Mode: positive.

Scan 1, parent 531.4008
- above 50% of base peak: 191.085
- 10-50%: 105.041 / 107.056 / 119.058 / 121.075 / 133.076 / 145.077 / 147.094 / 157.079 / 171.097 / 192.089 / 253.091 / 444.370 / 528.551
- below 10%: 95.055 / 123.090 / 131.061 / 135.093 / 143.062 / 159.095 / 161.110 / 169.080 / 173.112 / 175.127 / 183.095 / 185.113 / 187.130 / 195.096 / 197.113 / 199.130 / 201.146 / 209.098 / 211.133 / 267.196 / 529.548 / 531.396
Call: Small ions: 133.076 C8H9N2+, 131.061 C8H7N2+. No formula scored well. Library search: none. RT 7.0 min.

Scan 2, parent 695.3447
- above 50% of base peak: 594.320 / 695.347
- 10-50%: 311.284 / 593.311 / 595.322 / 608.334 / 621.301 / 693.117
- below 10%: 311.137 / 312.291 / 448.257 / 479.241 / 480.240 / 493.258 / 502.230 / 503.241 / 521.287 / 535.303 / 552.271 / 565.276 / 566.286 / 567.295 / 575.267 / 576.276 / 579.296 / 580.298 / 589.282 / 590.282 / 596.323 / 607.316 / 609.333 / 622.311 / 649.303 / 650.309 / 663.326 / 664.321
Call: Ion formula probably C40H47N4O7+. A better scan would help confirm this. RT 6.2 min.

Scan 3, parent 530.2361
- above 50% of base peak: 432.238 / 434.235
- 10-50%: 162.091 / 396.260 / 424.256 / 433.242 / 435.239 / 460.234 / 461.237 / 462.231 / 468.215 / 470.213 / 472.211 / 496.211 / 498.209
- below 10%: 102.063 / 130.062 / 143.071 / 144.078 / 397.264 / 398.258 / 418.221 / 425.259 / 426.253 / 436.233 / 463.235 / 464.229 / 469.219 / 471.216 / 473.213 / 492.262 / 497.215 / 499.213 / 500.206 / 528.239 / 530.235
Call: Mass differences fit CH4O to 498.209, C2H4O2 to 470.213. No formula scored well. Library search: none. RT 5.1 min.

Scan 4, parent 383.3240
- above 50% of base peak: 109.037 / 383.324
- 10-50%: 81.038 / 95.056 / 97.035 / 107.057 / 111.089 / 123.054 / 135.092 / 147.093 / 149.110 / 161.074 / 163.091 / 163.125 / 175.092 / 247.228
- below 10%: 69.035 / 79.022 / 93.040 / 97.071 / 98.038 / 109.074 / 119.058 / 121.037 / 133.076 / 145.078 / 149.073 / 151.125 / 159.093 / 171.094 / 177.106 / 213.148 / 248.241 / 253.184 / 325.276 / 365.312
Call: Small ions: 135.092 C8H11N2+, 133.076 C8H9N2+. No formula scored well. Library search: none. RT 6.8 min.

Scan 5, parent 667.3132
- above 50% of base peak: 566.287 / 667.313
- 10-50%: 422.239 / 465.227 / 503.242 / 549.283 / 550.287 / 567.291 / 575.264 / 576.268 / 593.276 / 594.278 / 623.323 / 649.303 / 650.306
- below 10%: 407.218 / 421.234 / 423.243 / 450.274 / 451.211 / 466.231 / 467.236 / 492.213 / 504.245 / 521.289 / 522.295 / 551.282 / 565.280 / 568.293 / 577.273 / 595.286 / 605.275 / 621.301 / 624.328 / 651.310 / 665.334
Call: Ion C38H43N4O7+, likely [M+H]+ of C38H42N4O7; structure open. RT 5.7 min.

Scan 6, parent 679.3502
- above 50% of base peak: 559.269 [C35H35N4O3+ (loss of C5H12O3)] / 633.307 [C38H41N4O5+ (loss of C2H6O)]
- 10-50%: 560.273 / 587.265 [C38H37NO5+•] / 634.311 / 679.350 [C40H47N4O6+ (precursor)]
- below 10%: 459.215 / 473.230 / 503.243 / 531.237 / 549.285 [C34H37N4O3+ (loss of C6H10O3)] / 550.288 / 561.277 / 573.286 [C36H37N4O3+ (loss of C4H10O3)] / 577.281 [C35H37N4O4+ (loss of C5H10O2)] / 578.284 / 588.268 / 619.292 / 635.313
Call: Ion formula probably C40H47N4O6+. RT 6.4 min.

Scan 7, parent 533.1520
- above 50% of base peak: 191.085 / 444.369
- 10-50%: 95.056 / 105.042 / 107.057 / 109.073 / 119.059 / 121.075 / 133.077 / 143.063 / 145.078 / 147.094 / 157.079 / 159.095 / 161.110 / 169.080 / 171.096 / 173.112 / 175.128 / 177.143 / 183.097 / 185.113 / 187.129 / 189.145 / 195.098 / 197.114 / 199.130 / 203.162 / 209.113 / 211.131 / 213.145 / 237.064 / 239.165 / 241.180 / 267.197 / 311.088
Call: Small ions: 133.077 C8H9N2+. No formula scored well. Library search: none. RT 7.0 min.

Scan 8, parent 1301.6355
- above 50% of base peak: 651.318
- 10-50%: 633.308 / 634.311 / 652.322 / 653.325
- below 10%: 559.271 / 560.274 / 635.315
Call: Ion formula probably C76H85N8O12+. This ion alone may not settle the call. Much of the strong signal is not assigned to this ion. RT 5.9 min.

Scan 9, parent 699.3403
- above 50% of base peak: 607.290 [C36H39N4O5+ (loss of C3H8O3)] / 681.329 [C39H45N4O7+ (loss of H2O)] / 699.340 [C39H47N4O8+ (precursor)]
- 10-50%: 608.297 [C33H42N3O8+ (loss of C6H5N)] / 609.298 / 621.305 [C34H43N3O8+•] / 635.287 [C37H39N4O6+ (loss of C2H8O2)] / 636.287 / 682.332
- below 10%: 311.283 / 312.287 / 507.235 / 508.240 / 521.256 / 547.232 / 551.254 / 561.244 / 563.265 / 579.262 / 597.310 / 602.246 / 610.306 / 622.309 / 625.286 / 626.309 / 627.321 / 639.283 / 647.284 / 649.292 / 653.300 / 667.306 / 683.336 / 696.409 / 696.653 / 697.322 / 697.659
Call: Ion formula probably C39H47N4O8+. RT 5.3 min.

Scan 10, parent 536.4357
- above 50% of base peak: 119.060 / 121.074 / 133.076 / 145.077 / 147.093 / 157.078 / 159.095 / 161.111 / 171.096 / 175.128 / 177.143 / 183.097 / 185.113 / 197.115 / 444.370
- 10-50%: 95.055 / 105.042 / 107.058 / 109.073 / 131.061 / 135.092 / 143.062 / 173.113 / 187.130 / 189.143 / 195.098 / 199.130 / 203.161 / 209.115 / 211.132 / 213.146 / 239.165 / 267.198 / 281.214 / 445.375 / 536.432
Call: Small ions: 135.092 C8H11N2+, 133.076 C8H9N2+, 131.061 C8H7N2+. No formula scored well. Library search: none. RT 6.2 min.

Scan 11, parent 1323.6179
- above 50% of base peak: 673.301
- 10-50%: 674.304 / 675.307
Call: Ion formula probably C76H84N8NaO12+. This ion alone may not settle the call. Much of the strong signal is not assigned to this ion. RT 5.9 min.

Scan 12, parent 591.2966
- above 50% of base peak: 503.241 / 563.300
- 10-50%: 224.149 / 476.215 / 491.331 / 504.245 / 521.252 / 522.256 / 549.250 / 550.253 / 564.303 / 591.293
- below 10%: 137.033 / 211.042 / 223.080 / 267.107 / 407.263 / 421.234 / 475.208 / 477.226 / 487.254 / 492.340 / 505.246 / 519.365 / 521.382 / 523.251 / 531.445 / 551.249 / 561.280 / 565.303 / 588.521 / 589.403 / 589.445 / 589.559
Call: Mass differences fit CO to 563.300, C3H6 to 549.250. No formula scored well. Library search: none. RT 6.4 min.

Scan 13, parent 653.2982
- above 50% of base peak: 561.250 [C34H33N4O4+ (loss of C3H8O3)] / 635.289 [C37H39N4O6+ (loss of H2O)] / 653.296 [C37H41N4O7+ (precursor)]
- 10-50%: 224.149 [C9H22NO5+] / 447.237 [C25H35O7+] / 475.260 [C29H35N2O4+ (loss of C8H6N2O3)] / 533.220 / 549.337 / 551.260 / 552.276 [C35H38NO5+ (loss of C2H3N3O2)] / 553.280 [C33H37N4O4+ (loss of C4H4O3)] / 562.252 / 563.260 / 565.243 [C33H33N4O5+ (loss of C4H8O2)] / 566.275 / 575.266 [C35H35N4O4+ (loss of C2H6O3)] / 577.370 / 579.265 / 589.246 / 636.289 / 650.395 / 651.453
- below 10%: 399.302 / 423.232 [C30H31O2+] / 451.264 [C32H35O2+] / 463.261 / 482.302 / 531.325 / 567.283 / 576.273 / 580.261 / 590.253 / 594.281 / 637.290 / 651.283 / 651.395
Call: Ion formula probably C37H41N4O7+. RT 5.1 min.

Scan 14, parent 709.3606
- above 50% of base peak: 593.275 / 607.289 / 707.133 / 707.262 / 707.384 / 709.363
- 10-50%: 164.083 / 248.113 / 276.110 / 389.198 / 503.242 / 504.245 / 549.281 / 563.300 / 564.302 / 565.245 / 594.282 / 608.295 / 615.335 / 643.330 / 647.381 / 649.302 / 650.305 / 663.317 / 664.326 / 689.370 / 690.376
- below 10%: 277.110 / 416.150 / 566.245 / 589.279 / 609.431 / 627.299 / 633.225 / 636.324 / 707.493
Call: Mass differences fit C2H6O to 663.317, C6H10O4 to 563.300. No formula scored well. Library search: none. RT 6.7 min.

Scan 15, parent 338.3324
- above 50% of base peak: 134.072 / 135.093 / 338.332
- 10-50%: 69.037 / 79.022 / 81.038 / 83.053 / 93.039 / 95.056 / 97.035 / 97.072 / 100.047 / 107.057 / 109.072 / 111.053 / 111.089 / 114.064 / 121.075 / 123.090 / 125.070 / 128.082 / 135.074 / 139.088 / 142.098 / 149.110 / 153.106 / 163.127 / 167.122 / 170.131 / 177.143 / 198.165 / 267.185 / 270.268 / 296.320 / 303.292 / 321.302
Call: Mass differences fit C5H8 to 270.268. Small ions: 128.082 C5H10N3O+, 121.075 C7H9N2+. No formula scored well. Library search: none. RT 5.9 min.

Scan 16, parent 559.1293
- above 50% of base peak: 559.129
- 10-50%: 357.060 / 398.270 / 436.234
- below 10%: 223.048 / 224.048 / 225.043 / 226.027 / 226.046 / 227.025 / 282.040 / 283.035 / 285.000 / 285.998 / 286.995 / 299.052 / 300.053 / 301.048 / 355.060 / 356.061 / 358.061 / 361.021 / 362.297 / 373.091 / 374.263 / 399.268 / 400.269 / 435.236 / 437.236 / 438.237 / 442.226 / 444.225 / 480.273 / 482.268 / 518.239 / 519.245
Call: Ion formula probably C26H25ClN6NaO3S+. A better scan would help confirm this. RT 5.0 min.

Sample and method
Sample origin: Moorena bouillonii
Instrument: impact HD
Latitude and longitude as deposited: 10.55 N, 72.62 E
Shrimp association: shrimp
Setting: Lakshadweep Islands
Material: cyanobacterial biomass
Extract: dichloromethane-methanol (2:1)
Project: Moorena bouillonii extracts
Tags: Cyanobacterium, Moorena bouillonii
Repository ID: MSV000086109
